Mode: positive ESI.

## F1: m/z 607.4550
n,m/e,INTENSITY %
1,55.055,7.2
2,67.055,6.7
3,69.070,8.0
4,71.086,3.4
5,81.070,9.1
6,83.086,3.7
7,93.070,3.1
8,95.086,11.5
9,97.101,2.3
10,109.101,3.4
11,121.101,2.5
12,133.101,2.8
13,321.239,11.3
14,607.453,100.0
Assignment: By mass alone: 133.101 C10H13+, 121.101 C9H13+, 109.101 C8H13+, 97.101 C7H13+, 95.086 C7H11+, 93.070 C7H9+, 83.086 C6H11+, 81.070 C6H9+, 71.086 C5H11+, 69.070 C5H9+, 67.055 C5H7+, 55.055 C4H7+. No confident formula. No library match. tR 568 s.

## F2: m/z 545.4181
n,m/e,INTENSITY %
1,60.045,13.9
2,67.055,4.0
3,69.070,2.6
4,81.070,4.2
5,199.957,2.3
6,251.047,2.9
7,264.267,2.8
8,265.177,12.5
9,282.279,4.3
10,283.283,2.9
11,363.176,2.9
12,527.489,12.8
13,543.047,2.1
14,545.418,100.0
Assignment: Best ion formula, uncertain: C32H58NaO5+. Another ion of the same compound would help confirm this. tR 567 s.

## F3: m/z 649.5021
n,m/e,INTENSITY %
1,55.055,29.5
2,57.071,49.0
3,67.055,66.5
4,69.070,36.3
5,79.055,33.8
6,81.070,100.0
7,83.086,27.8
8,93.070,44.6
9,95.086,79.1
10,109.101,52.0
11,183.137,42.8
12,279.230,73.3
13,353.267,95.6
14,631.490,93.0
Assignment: Best ion formula, uncertain: C39H69O7+. tR 568 s.
Peak assignments: 55.055 C4H7+; 57.071 C4H9+; 67.055 C5H7+; 69.070 C5H9+; 79.055 C6H7+; 81.070 C6H9+; 83.086 C6H11+; 93.070 C7H9+; 95.086 C7H11+; 109.101 C8H13+; 183.137 C11H19O2+

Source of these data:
Acquired on: Q Exactive Plus
Study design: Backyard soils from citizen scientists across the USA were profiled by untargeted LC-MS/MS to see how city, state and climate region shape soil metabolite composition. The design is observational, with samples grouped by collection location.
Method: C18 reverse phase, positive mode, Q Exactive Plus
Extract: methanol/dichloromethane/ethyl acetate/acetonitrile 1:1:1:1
State: CA
Setting: city: Ladera Ranch
Material: backyard soil
Data set: Universtiy of Oklahoma USA soils 2019
